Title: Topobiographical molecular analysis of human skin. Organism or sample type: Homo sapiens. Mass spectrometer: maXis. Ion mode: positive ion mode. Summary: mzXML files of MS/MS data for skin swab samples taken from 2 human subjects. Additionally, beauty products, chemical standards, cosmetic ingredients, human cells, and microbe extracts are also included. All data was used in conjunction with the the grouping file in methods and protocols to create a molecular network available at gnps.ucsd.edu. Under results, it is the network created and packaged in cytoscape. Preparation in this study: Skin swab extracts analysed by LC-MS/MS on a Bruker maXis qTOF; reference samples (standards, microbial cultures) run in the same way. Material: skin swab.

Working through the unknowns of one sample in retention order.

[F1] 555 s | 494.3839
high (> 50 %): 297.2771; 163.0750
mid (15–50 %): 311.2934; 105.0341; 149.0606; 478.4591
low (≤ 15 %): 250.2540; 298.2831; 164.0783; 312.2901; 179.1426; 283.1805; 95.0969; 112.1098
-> C29H52NO5+; most likely C29H48O5 as [M+NH4]+. No structure assigned. Class: Benzene and substituted derivatives. This scan alone may not settle the call. (p = 0.80).
Candidates for C29H48O5 [M+NH4]+, with the chance of each: CCCCCCCCCCCCCCCC(=O)OCC(C)OCC(C)OC(=O)c1ccccc1 (in silico) (0.15) | not listed (0.85)
Annotated peaks: 312.2901 C19H38NO2+ | 311.2934 C20H39O2+ | 297.2771 C19H37O2+ | 250.2540 C17H32N+ | 179.1426 C12H19O+ | 163.0750 C10H11O2+ | 149.0606 C9H9O2+ | 105.0341 C7H5O+

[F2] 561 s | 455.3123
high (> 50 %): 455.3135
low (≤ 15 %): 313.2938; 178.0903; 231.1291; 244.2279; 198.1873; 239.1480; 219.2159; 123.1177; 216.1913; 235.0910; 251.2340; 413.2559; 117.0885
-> Ion formula probably C27H44NaO4+. This ion alone may not settle the call.

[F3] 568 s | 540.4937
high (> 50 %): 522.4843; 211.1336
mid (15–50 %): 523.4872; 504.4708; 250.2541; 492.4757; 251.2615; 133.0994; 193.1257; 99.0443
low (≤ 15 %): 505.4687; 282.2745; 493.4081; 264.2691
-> Ion formula probably C33H66NO4+. (p = 0.54).
Annotated peaks: 522.4843 C33H64NO3+ | 504.4708 C33H62NO2+ | 492.4757 C32H62NO2+ | 282.2745 C18H36NO+ | 264.2691 C18H34N+ | 250.2541 C17H32N+ | 211.1336 C12H19O3+ | 133.0994 C10H13+ | 99.0443 C5H7O2+

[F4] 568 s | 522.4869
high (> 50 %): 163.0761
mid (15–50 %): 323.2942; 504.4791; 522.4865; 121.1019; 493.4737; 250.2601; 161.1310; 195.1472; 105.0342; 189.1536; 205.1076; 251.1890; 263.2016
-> Ion formula probably C33H64NO3+. This ion alone may not settle the call. (p = 0.60).
Annotated peaks: 522.4865 C33H64NO3+ (precursor) | 504.4791 C33H62NO2+ | 323.2942 C21H39O2+ | 263.2016 C17H27O2+ | 163.0761 C10H11O2+ | 161.1310 C12H17+ | 121.1019 C9H13+ | 105.0342 C7H5O+

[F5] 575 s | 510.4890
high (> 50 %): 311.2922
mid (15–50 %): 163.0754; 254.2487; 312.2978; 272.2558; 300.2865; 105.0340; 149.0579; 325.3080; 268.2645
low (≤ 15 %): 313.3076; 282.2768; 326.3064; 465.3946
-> Ion formula probably C32H64NO3+. (p = 0.55).
Annotated peaks: 326.3064 C20H40NO2+ | 325.3080 C21H41O2+ | 313.3076 C20H41O2+ | 311.2922 C20H39O2+ | 300.2865 C18H38NO2+ | 282.2768 C18H36NO+ | 272.2558 C16H34NO2+ | 268.2645 C17H34NO+ | 254.2487 C16H32NO+ | 105.0340 C7H5O+

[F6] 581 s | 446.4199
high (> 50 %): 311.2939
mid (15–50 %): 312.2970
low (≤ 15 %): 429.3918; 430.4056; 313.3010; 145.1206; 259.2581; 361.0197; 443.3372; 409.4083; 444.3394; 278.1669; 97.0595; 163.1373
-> Ion formula probably C26H56NO4+. This ion alone may not settle the call. Some main peaks are unassigned, so the spectrum may be mixed.

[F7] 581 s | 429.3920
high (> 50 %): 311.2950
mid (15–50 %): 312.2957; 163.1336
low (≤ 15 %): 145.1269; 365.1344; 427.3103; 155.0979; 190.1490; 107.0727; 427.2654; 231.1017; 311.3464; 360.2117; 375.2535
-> C26H53O4+; most likely C26H52O4 as [M+H]+. No structure assigned. Class: Fatty Acyls. This scan alone may not settle the call. (p = 0.87).
Candidates for C26H52O4 [M+H]+, with the chance of each: 2-(2-butoxyethoxy)ethyl octadecanoate, CCCCCCCCCCCCCCCCCC(=O)OCCOCCOCCCC (0.43) | 2-(2-butoxyethoxy)ethyl 2-heptylundecanoate, CCCCCCCCCC(CCCCCCC)C(=O)OCCOCCOCCCC (0.04) | not listed (0.53)
Annotated peaks: 311.2950 C20H39O2+ | 163.1336 C8H19O3+
